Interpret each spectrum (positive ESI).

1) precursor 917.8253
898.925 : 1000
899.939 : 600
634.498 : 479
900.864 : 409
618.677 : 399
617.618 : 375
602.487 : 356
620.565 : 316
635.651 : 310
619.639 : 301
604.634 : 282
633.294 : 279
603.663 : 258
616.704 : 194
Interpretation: Ion formula probably C57H109N2O6+. This scan alone may not settle the call. Retention time: 28.1 min.

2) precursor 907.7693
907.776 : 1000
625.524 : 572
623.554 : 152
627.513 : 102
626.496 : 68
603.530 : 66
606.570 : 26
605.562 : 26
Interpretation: Composition C57H104NaO6+; not identified further. This scan alone may not settle the call. Retention time: 28.2 min.

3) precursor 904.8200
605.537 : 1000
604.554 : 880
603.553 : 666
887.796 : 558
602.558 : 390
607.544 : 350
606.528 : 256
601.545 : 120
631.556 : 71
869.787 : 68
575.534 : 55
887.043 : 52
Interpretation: Ion formula probably C57H108NO6+. The selected precursor is its M+2 isotope peak. (p = 0.67). Retention time: 28.2 min.

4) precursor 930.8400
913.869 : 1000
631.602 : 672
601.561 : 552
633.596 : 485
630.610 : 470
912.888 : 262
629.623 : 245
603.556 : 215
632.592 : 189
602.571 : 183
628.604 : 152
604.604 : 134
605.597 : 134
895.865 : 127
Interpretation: Ion formula probably C59H110NO6+. The selected precursor is its M+2 isotope peak. Retention time: 28.2 min.

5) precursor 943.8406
926.895 : 1000
644.582 : 645 "C38H78NO6+"
646.587 : 632
602.570 : 551 "C36H76NO5+"
601.540 : 513 "C36H73O6+"
643.584 : 496 "C39H79O6+"
645.603 : 389 "C39H81O6+"
925.873 : 293
883.890 : 167
908.890 : 148
604.433 : 128
630.386 : 96
670.753 : 96
658.652 : 92
Interpretation: Ion formula probably C59H111N2O6+. This ion alone may not settle the call. (p = 0.66). Retention time: 28.3 min.

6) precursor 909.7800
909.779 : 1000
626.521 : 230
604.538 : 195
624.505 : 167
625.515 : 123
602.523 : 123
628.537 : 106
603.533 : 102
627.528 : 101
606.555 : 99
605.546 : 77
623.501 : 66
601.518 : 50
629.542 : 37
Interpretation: Ion formula probably C57H104NaO6+. The selected precursor is its M+2 isotope peak. (p = 0.68). Retention time: 28.3 min.

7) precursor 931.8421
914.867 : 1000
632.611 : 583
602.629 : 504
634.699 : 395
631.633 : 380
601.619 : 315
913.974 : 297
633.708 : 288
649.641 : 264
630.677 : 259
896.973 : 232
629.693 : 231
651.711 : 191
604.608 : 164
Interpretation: Ion formula probably C58H111N2O6+. This ion alone may not settle the call. Retention time: 28.4 min.

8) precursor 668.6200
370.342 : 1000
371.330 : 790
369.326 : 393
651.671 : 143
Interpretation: Ion formula probably C41H82NO5+. This scan alone may not settle the call. Retention time: 28.4 min.

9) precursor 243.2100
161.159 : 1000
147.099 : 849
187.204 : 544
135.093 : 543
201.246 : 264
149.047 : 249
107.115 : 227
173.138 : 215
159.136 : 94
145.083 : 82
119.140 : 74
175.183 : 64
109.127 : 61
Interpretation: Composition C18H27+; not identified further. This scan alone may not settle the call. Some main peaks are unassigned, so the spectrum may be mixed. Retention time: 28.4 min.

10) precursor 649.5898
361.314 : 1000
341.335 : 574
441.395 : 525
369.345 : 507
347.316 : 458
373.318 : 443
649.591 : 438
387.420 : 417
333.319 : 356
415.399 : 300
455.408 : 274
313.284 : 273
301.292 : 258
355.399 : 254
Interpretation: Ion formula probably C45H77O2+. Some main peaks are unassigned, so the spectrum may be mixed. Retention time: 28.4 min.

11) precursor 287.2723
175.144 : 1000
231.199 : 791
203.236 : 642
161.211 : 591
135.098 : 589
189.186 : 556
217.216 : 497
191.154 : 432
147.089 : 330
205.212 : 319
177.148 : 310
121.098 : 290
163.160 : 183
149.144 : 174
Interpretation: Composition C21H35+; not identified further. This scan alone may not settle the call. Some main peaks are unassigned, so the spectrum may be mixed. Retention time: 28.5 min.

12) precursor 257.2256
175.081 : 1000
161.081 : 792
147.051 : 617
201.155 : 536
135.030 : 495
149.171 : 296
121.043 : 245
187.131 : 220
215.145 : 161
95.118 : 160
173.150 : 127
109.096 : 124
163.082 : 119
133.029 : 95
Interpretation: Composition C19H29+; not identified further. This scan alone may not settle the call. Some main peaks are unassigned, so the spectrum may be mixed. Retention time: 28.5 min.

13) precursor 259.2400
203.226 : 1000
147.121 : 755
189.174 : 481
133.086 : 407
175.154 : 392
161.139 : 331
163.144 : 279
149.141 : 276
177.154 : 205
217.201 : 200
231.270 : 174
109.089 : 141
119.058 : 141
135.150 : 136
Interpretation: Unassigned. Retention time: 28.5 min.

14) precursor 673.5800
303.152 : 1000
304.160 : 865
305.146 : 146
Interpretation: Ion formula probably C45H76NaO2+. The selected precursor is its M+2 isotope peak. Retention time: 28.5 min.

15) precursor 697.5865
329.245 : 1000 "C20H34NaO2+"
697.589 : 838 "C47H78NaO2+ (precursor)"
369.351 : 134 "C27H45+"
161.133 : 51 "C12H17+"
147.117 : 46 "C11H15+"
Interpretation: C47H78NaO2+; most likely C47H78O2 as [M+Na]+. No structure assigned. Likely class: Steroids and steroid derivatives. (p = 0.95). Retention time: 28.6 min.

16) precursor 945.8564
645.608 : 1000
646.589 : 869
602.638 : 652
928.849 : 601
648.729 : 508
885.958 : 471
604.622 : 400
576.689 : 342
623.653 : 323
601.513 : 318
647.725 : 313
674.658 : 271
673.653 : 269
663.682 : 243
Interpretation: Ion formula probably C59H113N2O6+. This ion alone may not settle the call. Retention time: 28.6 min.

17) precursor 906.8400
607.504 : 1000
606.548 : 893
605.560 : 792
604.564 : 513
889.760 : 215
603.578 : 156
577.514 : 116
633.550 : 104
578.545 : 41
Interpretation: Ion formula probably C57H110NO6+. The selected precursor is its M+2 isotope peak. Retention time: 28.6 min.

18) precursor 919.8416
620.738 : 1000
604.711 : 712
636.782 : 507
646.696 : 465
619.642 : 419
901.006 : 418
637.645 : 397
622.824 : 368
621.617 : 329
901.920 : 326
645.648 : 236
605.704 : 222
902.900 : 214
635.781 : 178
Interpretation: Composition C57H111N2O6+; not identified further. This ion alone may not settle the call. Retention time: 28.6 min.

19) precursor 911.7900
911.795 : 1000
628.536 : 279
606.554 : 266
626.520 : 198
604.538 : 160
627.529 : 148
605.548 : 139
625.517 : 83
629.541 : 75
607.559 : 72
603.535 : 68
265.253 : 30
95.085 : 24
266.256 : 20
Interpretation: Ion formula probably C57H106NaO6+. The selected precursor is its M+2 isotope peak. (p = 0.81). Retention time: 28.7 min.

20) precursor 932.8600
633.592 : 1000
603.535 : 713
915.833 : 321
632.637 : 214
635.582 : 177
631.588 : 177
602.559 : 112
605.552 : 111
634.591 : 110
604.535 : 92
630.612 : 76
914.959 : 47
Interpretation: Composition C59H114NO6+; not identified further. Retention time: 28.7 min.

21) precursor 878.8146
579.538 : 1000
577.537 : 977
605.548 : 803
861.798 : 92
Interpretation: Ion formula probably C55H108NO6+. This scan alone may not settle the call. Retention time: 28.8 min.

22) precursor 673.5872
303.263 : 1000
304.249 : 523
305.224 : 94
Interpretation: Composition C45H78NaO2+; not identified further. This scan alone may not settle the call. Retention time: 28.8 min.

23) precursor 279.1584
149.023 : 1000 "C8H5O3+ (loss of C8H18O)"
Interpretation: [M+H]+ of C16H22O4; a weak lead is Dibutyl phthalate, CCCCOC(=O)c1ccccc1C(=O)OCCCC or something close to it. Likely class: Benzene and substituted derivatives. (p = 0.52). Retention time: 28.8 min.
Candidates for C16H22O4 [M+H]+, with the chance of each: Dibutyl phthalate, CCCCOC(=O)c1ccccc1C(=O)OCCCC, p=0.52; Diisobutyl phthalate, CC(C)COC(=O)c1ccccc1C(=O)OCC(C)C, p=0.07; MEHP, CCCCC(CC)COC(=O)c1ccccc1C(=O)O, p=0.05; not listed, p=0.36

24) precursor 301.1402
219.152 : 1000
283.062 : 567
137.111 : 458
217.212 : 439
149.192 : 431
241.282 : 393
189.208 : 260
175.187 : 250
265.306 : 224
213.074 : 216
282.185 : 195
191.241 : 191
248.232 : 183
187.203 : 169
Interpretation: Ion formula probably C16H22NaO4+. This scan alone may not settle the call. Some main peaks are unassigned, so the spectrum may be mixed. Retention time: 28.8 min.

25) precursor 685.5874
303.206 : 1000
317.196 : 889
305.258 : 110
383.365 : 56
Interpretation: Composition C46H78NaO2+; not identified further. This scan alone may not settle the call. Retention time: 28.8 min.

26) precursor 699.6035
699.604 : 1000 "C47H80NaO2+ (precursor)"
303.229 : 994 "C18H32NaO2+"
397.382 : 147 "C29H49+"
161.132 : 64 "C12H17+"
147.117 : 59 "C11H15+"
Interpretation: [M+Na]+ of C47H80O2; probably SE 29:1/18:2, CCCCCC=CCC=CCCCCCCCC(=O)OC1CCC2(C)C(=CCC3C2CCC2(C)C(C(C)CCC(CC)C(C)C)CCC32)C1 or a near isomer. Likely class: Steroids and steroid derivatives. (p = 0.79). Retention time: 28.9 min.
Candidates for C47H80O2 [M+Na]+, with the chance of each: SE 29:1/18:2, CCCCCC=CCC=CCCCCCCCC(=O)OC1CCC2(C)C(=CCC3C2CCC2(C)C(C(C)CCC(CC)C(C)C)CCC32)C1, p=0.79; not listed, p=0.21

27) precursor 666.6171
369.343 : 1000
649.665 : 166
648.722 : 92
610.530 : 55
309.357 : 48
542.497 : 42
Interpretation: Composition C45H80NO2+; not identified further. This scan alone may not settle the call. Some main peaks are unassigned, so the spectrum may be mixed. Retention time: 28.9 min.

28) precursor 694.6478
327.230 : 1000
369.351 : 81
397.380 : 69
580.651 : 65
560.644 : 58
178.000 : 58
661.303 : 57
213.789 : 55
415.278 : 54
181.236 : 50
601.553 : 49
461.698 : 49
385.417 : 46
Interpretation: Ion formula probably C47H84NO2+. Retention time: 28.9 min.

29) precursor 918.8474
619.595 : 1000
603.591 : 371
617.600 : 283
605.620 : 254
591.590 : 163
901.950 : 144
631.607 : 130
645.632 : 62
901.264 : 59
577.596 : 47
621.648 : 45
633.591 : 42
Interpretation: Ion formula probably C58H112NO6+. Retention time: 28.9 min.

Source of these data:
Source: Homo sapiens
MS platform: LTQ Velos ETD
Preparation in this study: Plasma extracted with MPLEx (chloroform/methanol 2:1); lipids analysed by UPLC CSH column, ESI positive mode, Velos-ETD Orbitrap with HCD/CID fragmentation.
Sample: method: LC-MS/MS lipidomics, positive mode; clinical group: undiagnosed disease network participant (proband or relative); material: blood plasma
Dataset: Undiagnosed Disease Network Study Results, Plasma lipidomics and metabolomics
